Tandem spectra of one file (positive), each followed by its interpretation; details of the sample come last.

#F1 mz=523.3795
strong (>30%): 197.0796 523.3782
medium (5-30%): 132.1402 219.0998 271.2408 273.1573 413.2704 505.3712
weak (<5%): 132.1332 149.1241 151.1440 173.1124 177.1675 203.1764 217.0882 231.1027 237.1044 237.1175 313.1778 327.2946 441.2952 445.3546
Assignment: Tentative composition C34H51O4+. Elutes at 9.5 min.

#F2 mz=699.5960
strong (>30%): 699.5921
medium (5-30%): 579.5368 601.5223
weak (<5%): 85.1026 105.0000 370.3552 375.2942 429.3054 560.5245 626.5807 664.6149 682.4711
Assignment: Likely inorganic or metal-containing ion. Confidence 0.80. Elutes at 9.0 min.

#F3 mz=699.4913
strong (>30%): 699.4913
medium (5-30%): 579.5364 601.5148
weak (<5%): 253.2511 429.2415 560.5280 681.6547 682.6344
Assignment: Ion C37H73NaO8P+, likely [M+Na]+ of C37H73O8P; structure open. Class: Glycerophospholipids. Confidence 0.80. Elutes at 9.8 min.
Assigned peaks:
699.4913 precursor
601.5148 C37H70NaO4+ (H3PO4 lost)

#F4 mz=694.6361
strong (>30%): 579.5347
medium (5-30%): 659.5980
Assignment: Tentative composition C43H84NO5+. Confidence 0.70. Elutes at 9.0 min.
Assigned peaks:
659.5980 C43H79O4+ (H2O + NH3 lost)
579.5347 C37H71O4+ (C6H13NO lost)

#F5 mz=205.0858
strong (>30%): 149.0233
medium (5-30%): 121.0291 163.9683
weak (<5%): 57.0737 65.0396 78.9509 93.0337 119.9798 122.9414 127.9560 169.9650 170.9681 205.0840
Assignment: [M+H-H2O]+ of C12H14O4; probably Monobutyl phthalate, CCCCOC(=O)c1ccccc1C(=O)O or a near isomer. Confidence 0.83. Elutes at 9.7 min.
Ranked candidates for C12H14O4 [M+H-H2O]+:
Monobutyl phthalate, CCCCOC(=O)c1ccccc1C(=O)O 0.40
something else 0.60
Assigned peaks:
205.0840 precursor
149.0233 C8H5O3+ (C4H8 lost)
121.0291 C7H5O2+ (C5H8O lost)

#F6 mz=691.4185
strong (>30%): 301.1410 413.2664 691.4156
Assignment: Tentative composition C40H60NaO8+. Confidence 0.59. Elutes at 8.8 min.
Assigned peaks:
691.4156 precursor
301.1410 C16H22NaO4+

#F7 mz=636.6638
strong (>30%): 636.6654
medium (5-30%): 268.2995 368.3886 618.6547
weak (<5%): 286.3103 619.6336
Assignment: [M+H]+ of C42H85NO2; a weak lead is N-[(2S,3R)-3-hydroxyoctadecan-2-yl]tetracosanamide, CCCCCCCCCCCCCCCCCCCCCCCC(=O)NC(C)C(O)CCCCCCCCCCCCCCC or something close to it. Confidence 0.53. Elutes at 9.3 min.
Ranked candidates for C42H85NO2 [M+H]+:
N-[(2S,3R)-3-hydroxyoctadecan-2-yl]tetracosanamide, CCCCCCCCCCCCCCCCCCCCCCCC(=O)NC(C)C(O)CCCCCCCCCCCCCCC 0.53
N-(1-hydroxyoctadecan-2-yl)tetracosanamide, CCCCCCCCCCCCCCCCCCCCCCCC(=O)NC(CO)CCCCCCCCCCCCCCCC 0.05
something else 0.42
Assigned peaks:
636.6654 precursor
618.6547 C42H84NO+ (H2O lost)
368.3886 C24H50NO+
286.3103 C18H40NO+
268.2995 C18H38N+

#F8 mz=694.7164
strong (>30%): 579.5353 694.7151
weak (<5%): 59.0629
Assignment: Likely inorganic or metal-containing ion. Confidence 0.80. Elutes at 9.3 min.

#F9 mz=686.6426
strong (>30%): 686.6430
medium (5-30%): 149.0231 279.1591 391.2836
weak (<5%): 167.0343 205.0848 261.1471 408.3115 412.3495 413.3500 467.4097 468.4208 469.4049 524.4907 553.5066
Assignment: Ion formula C43H85NNaO3+; adduct and structure open. Another ion of the same compound would help confirm this. Elutes at 9.1 min.

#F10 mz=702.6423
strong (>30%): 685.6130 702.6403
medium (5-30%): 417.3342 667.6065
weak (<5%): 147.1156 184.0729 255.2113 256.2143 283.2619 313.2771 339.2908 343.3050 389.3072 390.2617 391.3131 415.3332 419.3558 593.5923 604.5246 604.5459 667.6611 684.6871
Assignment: Mass differences fit NH3 to 685.6130, H2O + NH3 to 667.6065. Tentative formulas, best first: C45H84NO4+ (67% of fragment height). If right, neutral C45H80O4, [M+NH4]+. Assuming C45H84NO4+: fragments: 685.6130 C45H81O4+, 667.6065 C45H79O3+, 417.3342 C27H45O3+, 389.3072 C25H41O3+, 339.2908 C21H39O3+, 283.2619 C18H35O2+, 255.2113 C19H27+. Elutes at 8.8 min.

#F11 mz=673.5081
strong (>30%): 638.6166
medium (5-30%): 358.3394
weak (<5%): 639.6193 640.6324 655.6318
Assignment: Likely inorganic or metal-containing ion. Confidence 0.80. Elutes at 9.2 min.

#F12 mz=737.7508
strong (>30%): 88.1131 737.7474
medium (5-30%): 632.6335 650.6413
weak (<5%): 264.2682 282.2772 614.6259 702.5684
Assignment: Fragments with one fitting formula: 88.1131 C5H14N+. Tentative formulas, best first: C47H97N2O3+ (51% of fragment height). Elutes at 8.9 min.

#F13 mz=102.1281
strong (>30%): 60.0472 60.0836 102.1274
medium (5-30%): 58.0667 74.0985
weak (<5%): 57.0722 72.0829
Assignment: Tentative composition C6H16N+. Elutes at 9.7 min.

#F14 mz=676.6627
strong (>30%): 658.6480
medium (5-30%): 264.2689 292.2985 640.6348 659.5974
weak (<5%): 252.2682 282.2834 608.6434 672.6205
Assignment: A weak lead: Cer 44:2;O2, C44H85NO3, [M+H]+. Confidence 0.57. Elutes at 8.9 min.
Assigned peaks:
658.6480 C44H84NO2+ (H2O lost)
292.2985 C20H38N+
264.2689 C18H34N+

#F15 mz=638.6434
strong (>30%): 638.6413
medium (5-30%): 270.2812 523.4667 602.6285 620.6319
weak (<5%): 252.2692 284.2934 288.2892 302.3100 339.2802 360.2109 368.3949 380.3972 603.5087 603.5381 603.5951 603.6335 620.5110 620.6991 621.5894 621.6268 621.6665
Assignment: [M+H]+ of Cer 41:0;O2, C41H83NO3. Elutes at 8.9 min.

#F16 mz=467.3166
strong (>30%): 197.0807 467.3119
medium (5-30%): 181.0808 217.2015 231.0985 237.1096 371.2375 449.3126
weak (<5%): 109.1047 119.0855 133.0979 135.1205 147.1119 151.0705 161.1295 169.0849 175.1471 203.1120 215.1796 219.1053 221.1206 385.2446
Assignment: Fragments with one fitting formula: 147.1119 C6H15N2O2+, 119.0855 C9H11+. Elutes at 9.5 min.

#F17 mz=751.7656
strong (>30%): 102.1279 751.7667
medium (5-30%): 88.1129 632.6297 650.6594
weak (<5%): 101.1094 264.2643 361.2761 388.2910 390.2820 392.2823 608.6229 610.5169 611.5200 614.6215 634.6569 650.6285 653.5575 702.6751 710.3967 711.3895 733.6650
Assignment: Fragments with one fitting formula: 102.1279 C6H16N+, 88.1129 C5H14N+. Elutes at 8.9 min.

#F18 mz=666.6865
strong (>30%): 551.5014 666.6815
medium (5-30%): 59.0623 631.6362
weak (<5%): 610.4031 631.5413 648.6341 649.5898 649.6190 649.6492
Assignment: Likely inorganic or metal-containing ion. This scan alone may not settle the call. Confidence 0.77. Elutes at 8.9 min.

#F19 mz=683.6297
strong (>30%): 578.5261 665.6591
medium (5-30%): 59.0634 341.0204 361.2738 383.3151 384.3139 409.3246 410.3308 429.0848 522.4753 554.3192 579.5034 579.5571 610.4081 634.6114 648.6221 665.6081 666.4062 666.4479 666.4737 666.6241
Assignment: Tentative composition C41H83N2O5+. Another ion of the same compound would help confirm this. Elutes at 8.9 min.

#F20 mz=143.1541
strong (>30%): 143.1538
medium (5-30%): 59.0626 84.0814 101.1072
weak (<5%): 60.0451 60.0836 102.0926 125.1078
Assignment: Ion C8H19N2+, likely [M+H]+ of C8H18N2; structure open. Class: Organonitrogen compounds. Confidence 0.87. Elutes at 9.7 min.
Ranked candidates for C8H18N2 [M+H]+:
N,N'-di(propan-2-yl)ethene-1,2-diamine, CC(C)NC=CNC(C)C 0.06
N,N'-di(propan-2-yl)ethanimidamide, CC(=NC(C)C)NC(C)C 0.06
something else 0.88
Assigned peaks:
143.1538 precursor
101.1072 C5H13N2+ (C3H6 lost)
84.0814 C5H10N+ (C3H9N lost)

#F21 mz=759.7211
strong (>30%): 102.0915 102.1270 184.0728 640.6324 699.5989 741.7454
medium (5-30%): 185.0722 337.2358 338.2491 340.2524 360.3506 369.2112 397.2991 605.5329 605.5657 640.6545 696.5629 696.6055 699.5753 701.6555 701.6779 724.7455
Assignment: Fragments with one fitting formula: 102.1270 C6H16N+. Elutes at 9.2 min.

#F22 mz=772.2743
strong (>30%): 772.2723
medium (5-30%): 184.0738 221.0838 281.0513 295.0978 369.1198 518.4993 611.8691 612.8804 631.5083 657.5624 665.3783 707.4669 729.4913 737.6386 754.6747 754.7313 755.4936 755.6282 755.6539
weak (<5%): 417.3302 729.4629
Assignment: Likely siloxane background ion. This scan alone may not settle the call. Confidence 0.93. Elutes at 9.1 min.

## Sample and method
Sample origin: Mus musculus
Sample metadata: method: QTOF positive mode; genotype: RAGE knockout; material: macrophages
Study: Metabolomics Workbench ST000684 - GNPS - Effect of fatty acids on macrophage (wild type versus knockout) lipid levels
